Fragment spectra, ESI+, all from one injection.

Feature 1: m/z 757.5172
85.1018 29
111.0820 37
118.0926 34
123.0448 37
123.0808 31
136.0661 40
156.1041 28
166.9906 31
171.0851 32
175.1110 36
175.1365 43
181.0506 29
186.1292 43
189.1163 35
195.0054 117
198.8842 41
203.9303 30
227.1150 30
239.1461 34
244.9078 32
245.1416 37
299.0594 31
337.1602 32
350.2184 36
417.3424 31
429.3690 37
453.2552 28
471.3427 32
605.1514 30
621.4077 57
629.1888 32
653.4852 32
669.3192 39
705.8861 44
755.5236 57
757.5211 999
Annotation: Fragments with one fitting formula: 111.0820 C7H11O+, 85.1018 C6H13+. No formula scored well. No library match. Elutes at 8.3 min.

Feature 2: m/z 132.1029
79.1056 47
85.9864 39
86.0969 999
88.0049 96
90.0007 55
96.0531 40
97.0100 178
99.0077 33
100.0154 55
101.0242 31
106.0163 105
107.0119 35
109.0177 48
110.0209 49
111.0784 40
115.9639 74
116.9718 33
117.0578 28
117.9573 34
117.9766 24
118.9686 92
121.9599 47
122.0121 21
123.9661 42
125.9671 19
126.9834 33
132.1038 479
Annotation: Ion C6H14NO2+, likely [M+H]+ of C6H13NO2; structure open. A better scan would help confirm this. Elutes at 8.4 min.
Peak formulas, by exact mass: 132.1038: C6H14NO2+ (precursor); 86.0969: C5H12N+

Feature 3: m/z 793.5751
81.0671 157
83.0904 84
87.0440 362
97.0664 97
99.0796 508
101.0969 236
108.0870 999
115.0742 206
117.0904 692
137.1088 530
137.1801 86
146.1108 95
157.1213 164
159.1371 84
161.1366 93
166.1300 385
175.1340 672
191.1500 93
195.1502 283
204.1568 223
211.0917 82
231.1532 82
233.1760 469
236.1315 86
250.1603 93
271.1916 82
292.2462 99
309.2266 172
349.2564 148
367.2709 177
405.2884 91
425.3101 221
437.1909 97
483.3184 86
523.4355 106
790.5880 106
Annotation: Fragments with one fitting formula: 137.1088 C8H13N2+, 101.0969 C6H13O+, 87.0440 C4H7O2+. No formula scored well. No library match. Elutes at 8.7 min.

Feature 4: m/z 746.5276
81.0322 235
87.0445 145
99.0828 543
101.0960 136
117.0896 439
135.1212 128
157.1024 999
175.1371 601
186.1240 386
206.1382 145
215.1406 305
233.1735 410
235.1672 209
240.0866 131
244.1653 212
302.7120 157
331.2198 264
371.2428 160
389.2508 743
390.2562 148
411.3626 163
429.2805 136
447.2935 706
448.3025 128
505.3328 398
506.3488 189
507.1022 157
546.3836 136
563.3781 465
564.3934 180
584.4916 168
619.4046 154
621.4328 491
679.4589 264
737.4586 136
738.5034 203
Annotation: Fragments with one fitting formula: 157.1024 C12H13+, 87.0445 C4H7O2+. No formula scored well. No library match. Elutes at 8.3 min.

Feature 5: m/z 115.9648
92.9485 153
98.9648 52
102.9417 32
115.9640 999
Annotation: Reads as inorganic or metal-containing ion. A better scan would help confirm this. Elutes at 8.6 min.

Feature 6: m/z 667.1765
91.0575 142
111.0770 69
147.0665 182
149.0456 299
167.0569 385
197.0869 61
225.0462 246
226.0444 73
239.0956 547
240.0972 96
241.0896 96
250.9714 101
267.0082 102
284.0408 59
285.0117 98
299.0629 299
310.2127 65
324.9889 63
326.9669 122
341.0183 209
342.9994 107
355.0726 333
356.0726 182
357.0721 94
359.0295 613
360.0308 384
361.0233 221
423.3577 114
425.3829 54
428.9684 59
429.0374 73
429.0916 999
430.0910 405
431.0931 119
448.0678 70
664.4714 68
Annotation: Reads as siloxane background ion. Elutes at 8.5 min.

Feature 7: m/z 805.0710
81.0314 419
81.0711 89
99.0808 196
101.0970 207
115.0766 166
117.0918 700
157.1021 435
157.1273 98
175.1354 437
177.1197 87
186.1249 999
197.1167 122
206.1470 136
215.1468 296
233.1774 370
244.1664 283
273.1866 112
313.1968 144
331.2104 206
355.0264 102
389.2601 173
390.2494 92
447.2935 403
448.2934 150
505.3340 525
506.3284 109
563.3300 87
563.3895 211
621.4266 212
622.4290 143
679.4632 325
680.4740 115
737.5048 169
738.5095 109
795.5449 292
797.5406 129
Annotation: Fragments with one fitting formula: 157.1021 C12H13+, 117.0918 C6H13O2+, 115.0766 C6H11O2+, 101.0970 C6H13O+, 81.0711 C6H9+. No formula scored well. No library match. Elutes at 8.7 min.

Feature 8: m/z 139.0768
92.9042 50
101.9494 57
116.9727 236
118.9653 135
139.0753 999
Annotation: Reads as inorganic or metal-containing ion. A better scan would help confirm this. Elutes at 8.6 min.

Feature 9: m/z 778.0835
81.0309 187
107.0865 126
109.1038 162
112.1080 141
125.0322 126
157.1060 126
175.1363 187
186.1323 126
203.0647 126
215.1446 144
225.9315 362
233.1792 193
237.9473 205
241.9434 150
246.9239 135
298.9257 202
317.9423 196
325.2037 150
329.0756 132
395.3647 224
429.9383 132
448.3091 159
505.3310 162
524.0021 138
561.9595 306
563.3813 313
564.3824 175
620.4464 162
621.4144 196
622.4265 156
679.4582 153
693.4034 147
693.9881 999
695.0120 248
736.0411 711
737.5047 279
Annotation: Losses from the precursor: C3H6 to 736.0411. Fragments with one fitting formula: 107.0865 C8H11+. No formula scored well. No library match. Elutes at 8.6 min.

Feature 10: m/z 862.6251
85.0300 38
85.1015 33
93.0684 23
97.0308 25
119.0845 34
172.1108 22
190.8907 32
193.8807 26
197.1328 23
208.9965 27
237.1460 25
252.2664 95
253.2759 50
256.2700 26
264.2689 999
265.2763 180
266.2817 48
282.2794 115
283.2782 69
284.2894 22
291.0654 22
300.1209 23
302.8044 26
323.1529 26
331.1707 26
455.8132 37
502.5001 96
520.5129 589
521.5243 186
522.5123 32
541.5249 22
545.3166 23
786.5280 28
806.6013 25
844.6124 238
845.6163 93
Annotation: Tentatively the lipid Hex2Cer 34:1;O2 (C46H87NO13, [M+H]+). A better scan would help confirm this. Elutes at 8.4 min.
Peak formulas, by exact mass: 520.5129: C34H66NO2+; 502.5001: C34H64NO+; 282.2794: C18H36NO+; 264.2689: C18H34N+

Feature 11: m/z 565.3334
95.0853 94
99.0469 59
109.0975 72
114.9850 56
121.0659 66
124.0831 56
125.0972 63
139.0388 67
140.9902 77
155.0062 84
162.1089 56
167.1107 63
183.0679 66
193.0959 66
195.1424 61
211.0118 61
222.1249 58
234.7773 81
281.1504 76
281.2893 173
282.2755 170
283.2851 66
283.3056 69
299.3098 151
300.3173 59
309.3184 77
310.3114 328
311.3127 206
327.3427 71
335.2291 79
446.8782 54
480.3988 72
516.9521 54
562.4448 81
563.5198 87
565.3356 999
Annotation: Fragments with one fitting formula: 125.0972 C8H13O+, 121.0659 C8H9O+, 95.0853 C7H11+. No formula scored well. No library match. Elutes at 8.7 min.

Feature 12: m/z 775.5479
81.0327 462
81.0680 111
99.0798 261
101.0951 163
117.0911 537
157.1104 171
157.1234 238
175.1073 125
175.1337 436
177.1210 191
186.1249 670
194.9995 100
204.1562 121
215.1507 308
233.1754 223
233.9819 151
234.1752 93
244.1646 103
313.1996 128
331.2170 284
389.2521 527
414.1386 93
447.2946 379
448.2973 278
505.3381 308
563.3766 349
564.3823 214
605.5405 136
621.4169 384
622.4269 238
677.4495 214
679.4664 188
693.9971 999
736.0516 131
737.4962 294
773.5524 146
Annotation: Fragments with one fitting formula: 157.1234 C9H17O2+. No formula scored well. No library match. Elutes at 8.5 min.

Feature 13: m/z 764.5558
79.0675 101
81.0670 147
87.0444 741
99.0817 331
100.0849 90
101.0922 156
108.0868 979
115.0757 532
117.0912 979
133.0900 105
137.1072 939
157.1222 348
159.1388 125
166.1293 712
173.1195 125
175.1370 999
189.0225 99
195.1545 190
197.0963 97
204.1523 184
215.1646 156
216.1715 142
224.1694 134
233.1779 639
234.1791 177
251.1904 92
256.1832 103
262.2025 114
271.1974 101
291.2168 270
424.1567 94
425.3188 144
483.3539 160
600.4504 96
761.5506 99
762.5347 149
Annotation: Fragments with one fitting formula: 137.1072 C8H13N2+, 99.0817 C6H11O+, 87.0444 C4H7O2+. No formula scored well. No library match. Elutes at 8.5 min.

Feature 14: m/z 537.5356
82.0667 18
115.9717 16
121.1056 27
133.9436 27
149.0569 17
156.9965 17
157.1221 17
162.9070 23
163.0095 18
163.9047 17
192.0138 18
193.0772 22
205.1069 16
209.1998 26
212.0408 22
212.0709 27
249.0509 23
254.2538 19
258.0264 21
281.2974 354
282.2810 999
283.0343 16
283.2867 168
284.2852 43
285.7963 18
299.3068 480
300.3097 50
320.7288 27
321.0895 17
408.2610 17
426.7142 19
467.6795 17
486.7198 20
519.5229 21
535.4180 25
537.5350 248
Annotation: [M+H]+ of C34H68N2O2; a weak lead is N-[2-(hexadecanoylamino)ethyl]hexadecanamide, CCCCCCCCCCCCCCCC(=O)NCCNC(=O)CCCCCCCCCCCCCCC or something close to it. Class: Fatty Acyls. Elutes at 8.6 min.
Peak formulas, by exact mass: 537.5350: C34H69N2O2+ (precursor); 299.3068: C18H39N2O+; 282.2810: C18H36NO+; 281.2974: C18H37N2+
Possible structures for C34H68N2O2 [M+H]+ (probability): N-[2-(hexadecanoylamino)ethyl]hexadecanamide, CCCCCCCCCCCCCCCC(=O)NCCNC(=O)CCCCCCCCCCCCCCC, p=0.65; something else, p=0.35

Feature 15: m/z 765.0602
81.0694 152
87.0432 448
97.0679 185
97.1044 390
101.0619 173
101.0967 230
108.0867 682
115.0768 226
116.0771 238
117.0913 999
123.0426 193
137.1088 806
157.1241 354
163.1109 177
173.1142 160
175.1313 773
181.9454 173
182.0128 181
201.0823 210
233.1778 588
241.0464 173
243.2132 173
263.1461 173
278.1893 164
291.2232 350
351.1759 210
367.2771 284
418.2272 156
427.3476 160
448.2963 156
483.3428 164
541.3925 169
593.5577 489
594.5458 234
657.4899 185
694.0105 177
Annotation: Fragments with one fitting formula: 157.1241 C9H17O2+, 137.1088 C8H13N2+, 115.0768 C6H11O2+, 101.0967 C6H13O+. No formula scored well. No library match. Elutes at 8.5 min.

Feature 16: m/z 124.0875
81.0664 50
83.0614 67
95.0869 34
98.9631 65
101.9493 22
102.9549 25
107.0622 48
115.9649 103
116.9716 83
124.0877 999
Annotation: Composition C6H10N3+; not identified further. A better scan would help confirm this. Elutes at 8.4 min.

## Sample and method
Source: Homo sapiens
Instrument: maXis
Study design: Fecal metabolomics of infants, comparing those who responded to rotavirus vaccine with those who did not. Stool extracts were profiled by untargeted LC-MS/MS alongside blanks and pooled QC samples.
Sample: cesarean delivery: No; clinical group: rotavirus vaccine responder; treatment: antibiotic use: <1 week; material: stool; extract: 90% ethanol
Title: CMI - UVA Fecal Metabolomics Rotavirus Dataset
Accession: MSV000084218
